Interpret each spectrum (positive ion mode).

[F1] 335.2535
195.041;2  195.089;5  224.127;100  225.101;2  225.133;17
Composition C19H36NaO3+; not identified further. This ion alone may not settle the call. Much of the strong signal is not assigned to this ion. Observed at 424 s.

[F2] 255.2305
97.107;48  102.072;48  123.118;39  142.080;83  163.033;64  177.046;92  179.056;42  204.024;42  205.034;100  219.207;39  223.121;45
Composition C16H31O2+; not identified further. A better scan would help confirm this. Much of the strong signal is not assigned to this ion. Observed at 425 s.

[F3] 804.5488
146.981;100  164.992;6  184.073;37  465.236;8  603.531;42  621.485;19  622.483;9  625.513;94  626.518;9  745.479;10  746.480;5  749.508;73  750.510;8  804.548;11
Tentative composition C46H79NO8P+. Likely class: Glycerophospholipids. A better scan would help confirm this. Observed at 448 s.
Peak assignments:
804.548 = C46H79NO8P+ (precursor)
749.508 = C43H74O8P+ (loss of C3H5N)
745.479 = C43H70O8P+ (loss of C3H9N)
184.073 = C5H15NO4P+

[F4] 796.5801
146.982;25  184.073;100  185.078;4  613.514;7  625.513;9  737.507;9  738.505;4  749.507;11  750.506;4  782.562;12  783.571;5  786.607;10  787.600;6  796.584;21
Likely formula C45H82NO8P ([M+H]+, ion C45H83NO8P+). Observed at 458 s.
Peak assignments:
796.584 = C45H83NO8P+ (precursor)
782.562 = C44H81NO8P+ (loss of CH2)
738.505 = C41H73NO8P+ (loss of C4H10)
737.507 = C42H74O8P+ (loss of C3H9N)
625.513 = C34H74O7P+ (loss of C11H9NO)
184.073 = C5H15NO4P+

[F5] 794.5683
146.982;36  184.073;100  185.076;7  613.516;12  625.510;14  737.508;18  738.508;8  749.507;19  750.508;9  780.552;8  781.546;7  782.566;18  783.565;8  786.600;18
Likely formula C45H80NO8P ([M+H]+, ion C45H81NO8P+). Likely class: Glycerophospholipids. A better scan would help confirm this. Observed at 478 s.
Peak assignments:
780.552 = C44H79NO8P+ (loss of CH2)
749.507 = C43H74O8P+ (loss of C2H7N)
738.508 = C41H73NO8P+ (loss of C4H8)
737.508 = C42H74O8P+ (loss of C3H7N)
184.073 = C5H15NO4P+

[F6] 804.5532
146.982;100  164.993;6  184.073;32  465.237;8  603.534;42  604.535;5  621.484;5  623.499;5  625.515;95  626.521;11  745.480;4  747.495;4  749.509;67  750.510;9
Tentative composition C44H80NNaO8P+. Likely class: Glycerophospholipids. Observed at 487 s.
Peak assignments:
146.982 = C2H5NaO4P+

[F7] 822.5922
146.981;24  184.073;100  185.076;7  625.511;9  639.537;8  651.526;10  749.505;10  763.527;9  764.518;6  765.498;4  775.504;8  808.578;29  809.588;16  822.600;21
Tentative composition C47H85NO8P+. Observed at 503 s.
Peak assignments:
822.600 = C47H85NO8P+ (precursor)
808.578 = C46H83NO8P+ (loss of CH2)
764.518 = C43H75NO8P+ (loss of C4H10)
763.527 = C44H76O8P+ (loss of C3H9N)
749.505 = C43H74O8P+ (loss of C4H11N)
651.526 = C36H76O7P+ (loss of C11H9NO)
184.073 = C5H15NO4P+

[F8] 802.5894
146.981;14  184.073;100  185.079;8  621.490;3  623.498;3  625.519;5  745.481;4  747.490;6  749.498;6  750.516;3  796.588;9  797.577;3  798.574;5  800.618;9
Likely the lipid PC 36:2;O (C44H84NO9P, [M+H]+). A better scan would help confirm this. Observed at 505 s.
Peak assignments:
184.073 = C5H15NO4P+

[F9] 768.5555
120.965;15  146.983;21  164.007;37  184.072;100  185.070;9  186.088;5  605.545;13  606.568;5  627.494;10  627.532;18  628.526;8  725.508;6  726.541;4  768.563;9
Tentative composition C43H79NO8P+. Likely class: Glycerophospholipids. A better scan would help confirm this. Observed at 506 s.
Peak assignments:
726.541 = C41H77NO7P+ (loss of C2H2O)
725.508 = C41H74O8P+ (loss of C2H5N)
627.532 = C41H71O4+ (loss of C2H8NO4P)
186.088 = C5H17NO4P+
184.072 = C5H15NO4P+
146.983 = C4H4O4P+

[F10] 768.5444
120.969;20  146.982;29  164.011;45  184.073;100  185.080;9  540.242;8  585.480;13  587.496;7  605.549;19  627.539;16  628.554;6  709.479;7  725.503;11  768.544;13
Tentative composition C43H79NO8P+. A better scan would help confirm this. Observed at 507 s.
Peak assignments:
768.544 = C43H79NO8P+ (precursor)
709.479 = C40H70O8P+ (loss of C3H9N)
627.539 = C41H71O4+ (loss of C2H8NO4P)
605.549 = C39H73O4+ (loss of C4H6NO4P)
185.080 = C9H13O4+
184.073 = C5H15NO4P+
164.011 = C4H7NO4P+
120.969 = C2H2O4P+

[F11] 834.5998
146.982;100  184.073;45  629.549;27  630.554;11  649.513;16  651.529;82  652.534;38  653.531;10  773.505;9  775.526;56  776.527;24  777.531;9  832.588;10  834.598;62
Tentative composition C46H86NNaO8P+. Likely class: Glycerophospholipids. Observed at 513 s.
Peak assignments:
834.598 = C46H86NNaO8P+ (precursor)
775.526 = C43H77NaO8P+ (loss of C3H9N)
146.982 = C2H5NaO4P+

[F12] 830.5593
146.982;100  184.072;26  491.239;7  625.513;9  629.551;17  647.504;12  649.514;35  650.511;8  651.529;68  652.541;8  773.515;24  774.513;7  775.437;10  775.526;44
Likely the lipid PC 38:5 (C46H82NO8P, [M+Na]+). A better scan would help confirm this. Observed at 514 s.
Peak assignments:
773.515 = C43H75NaO8P+ (loss of C3H7N)
146.982 = C2H5NaO4P+

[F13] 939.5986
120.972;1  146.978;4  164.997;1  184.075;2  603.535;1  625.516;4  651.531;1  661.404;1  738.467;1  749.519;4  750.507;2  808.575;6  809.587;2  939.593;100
A weak lead: PI 42:6, C51H87O13P, [M+H]+. A better scan would help confirm this. Observed at 517 s.
Peak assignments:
939.593 = C51H88O13P+ (precursor)
661.404 = C34H62O10P+
603.535 = C39H71O4+

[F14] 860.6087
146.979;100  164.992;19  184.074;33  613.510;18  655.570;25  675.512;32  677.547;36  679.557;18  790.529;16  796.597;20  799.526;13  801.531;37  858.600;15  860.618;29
Tentative composition C50H87NO8P+. Observed at 520 s.

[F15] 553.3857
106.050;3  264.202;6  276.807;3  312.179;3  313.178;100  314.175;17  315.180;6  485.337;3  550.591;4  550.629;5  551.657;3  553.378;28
[M+Na]+ of C30H58O5S; probably CCCCCCCCCCCCOC(=O)CCSCCC(=O)OCCCCCCC(O)CCCCC or a near isomer. Likely class: Carboxylic acids and derivatives. This ion alone may not settle the call. Observed at 531 s.
Peak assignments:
313.178 = C15H30NaO3S+

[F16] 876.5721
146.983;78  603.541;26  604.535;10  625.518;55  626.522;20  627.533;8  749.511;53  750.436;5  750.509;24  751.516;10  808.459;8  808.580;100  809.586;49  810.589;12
Tentative composition C47H84NNaO10P+. This ion alone may not settle the call. Observed at 532 s.
Peak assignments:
750.436 = C38H66NNaO10P+ (loss of C9H18)

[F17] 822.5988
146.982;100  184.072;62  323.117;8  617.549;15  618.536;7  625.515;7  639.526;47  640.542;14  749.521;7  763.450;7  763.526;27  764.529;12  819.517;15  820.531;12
Tentative composition C47H85NO8P+. Likely class: Glycerophospholipids. Observed at 535 s.
Peak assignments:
763.526 = C44H76O8P+ (loss of C3H9N)
617.549 = C40H73O4+
184.072 = C5H15NO4P+

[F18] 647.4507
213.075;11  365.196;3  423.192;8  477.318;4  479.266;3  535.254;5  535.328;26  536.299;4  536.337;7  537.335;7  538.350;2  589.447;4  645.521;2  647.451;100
Candidate ion formulas, none certain: C38H63O8+, score 0.12. Observed at 543 s.

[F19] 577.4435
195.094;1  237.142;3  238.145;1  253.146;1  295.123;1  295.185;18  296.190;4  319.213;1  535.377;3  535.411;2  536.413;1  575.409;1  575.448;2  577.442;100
Tentative composition C35H61O6+. A better scan would help confirm this. Observed at 547 s.

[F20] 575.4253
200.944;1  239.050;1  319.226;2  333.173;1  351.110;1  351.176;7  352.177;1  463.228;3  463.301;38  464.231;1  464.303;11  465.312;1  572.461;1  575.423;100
Likely formula C33H60O6 ([M+Na]+, ion C33H60NaO6+). A better scan would help confirm this. Observed at 555 s.
Ranked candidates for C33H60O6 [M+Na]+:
tris(2-ethylhexyl) cyclohexane-1,2,4-tricarboxylate, CCCCC(CC)COC(=O)C1CCC(C(=O)OCC(CC)CCCC)C(C(=O)OCC(CC)CCCC)C1: 22%
tris(2-ethylhexyl) cyclohexane-1,3,5-tricarboxylate, CCCCC(CC)COC(=O)C1CC(C(=O)OCC(CC)CCCC)CC(C(=O)OCC(CC)CCCC)C1: 7%
tris(2-ethylhexyl) cyclohexane-1,2,3-tricarboxylate, CCCCC(CC)COC(=O)C1CCCC(C(=O)OCC(CC)CCCC)C1C(=O)OCC(CC)CCCC: 3%
not listed: 68%
Peak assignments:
575.423 = C33H60NaO6+ (precursor)
463.301 = C25H44NaO6+ (loss of C8H16)
351.176 = C17H28NaO6+

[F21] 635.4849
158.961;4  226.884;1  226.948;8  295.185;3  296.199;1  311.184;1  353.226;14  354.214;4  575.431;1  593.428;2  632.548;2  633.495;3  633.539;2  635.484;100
Tentative composition C36H68NaO7+. A better scan would help confirm this. Observed at 556 s.

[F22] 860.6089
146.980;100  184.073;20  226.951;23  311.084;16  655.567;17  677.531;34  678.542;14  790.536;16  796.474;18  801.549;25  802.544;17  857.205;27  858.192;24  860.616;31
Tentative composition C50H87NO8P+. A better scan would help confirm this. Observed at 560 s.

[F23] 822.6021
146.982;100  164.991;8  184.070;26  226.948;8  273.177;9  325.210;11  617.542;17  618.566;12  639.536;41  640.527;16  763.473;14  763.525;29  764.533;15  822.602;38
Composition C47H85NO8P+; not identified further. Observed at 564 s.

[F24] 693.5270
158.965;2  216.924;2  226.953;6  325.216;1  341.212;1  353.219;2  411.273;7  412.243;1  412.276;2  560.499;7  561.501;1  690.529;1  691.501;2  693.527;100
Reads as inorganic or metal-containing ion. A better scan would help confirm this. Observed at 565 s.

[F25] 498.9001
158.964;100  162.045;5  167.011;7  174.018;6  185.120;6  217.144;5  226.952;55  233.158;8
Reads as inorganic or metal-containing ion. Observed at 579 s.

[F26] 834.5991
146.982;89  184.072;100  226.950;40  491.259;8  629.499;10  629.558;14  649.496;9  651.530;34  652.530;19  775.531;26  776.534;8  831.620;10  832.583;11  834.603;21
Likely the lipid PC 40:6 (C48H84NO8P, [M+H]+). A better scan would help confirm this. Observed at 582 s.
Peak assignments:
834.603 = C48H85NO8P+ (precursor)
775.531 = C45H76O8P+ (loss of C3H9N)
649.496 = C39H70O5P+ (loss of C9H15NO3)
491.259 = C27H40O6P+
184.072 = C5H15NO4P+

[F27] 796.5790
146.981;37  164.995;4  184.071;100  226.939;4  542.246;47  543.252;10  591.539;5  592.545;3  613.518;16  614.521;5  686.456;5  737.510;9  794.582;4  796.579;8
Tentative composition C45H83NO8P+. Observed at 584 s.

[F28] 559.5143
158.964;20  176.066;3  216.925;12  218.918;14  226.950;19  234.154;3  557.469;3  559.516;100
Reads as inorganic or metal-containing ion. Observed at 586 s.

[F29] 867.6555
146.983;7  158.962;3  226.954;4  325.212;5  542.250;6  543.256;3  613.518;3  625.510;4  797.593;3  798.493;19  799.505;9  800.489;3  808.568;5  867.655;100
Tentative composition C49H92N2O8P+. A better scan would help confirm this. Observed at 593 s.

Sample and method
Source given for the study: animalia
Acquired on: maXis
Preparation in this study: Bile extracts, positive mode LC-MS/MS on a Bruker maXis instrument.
Method: positive mode LC-MS/MS, maXis
Material: bile
Data set: Bile Extracts from over 1600 animals Positive mode
Accession: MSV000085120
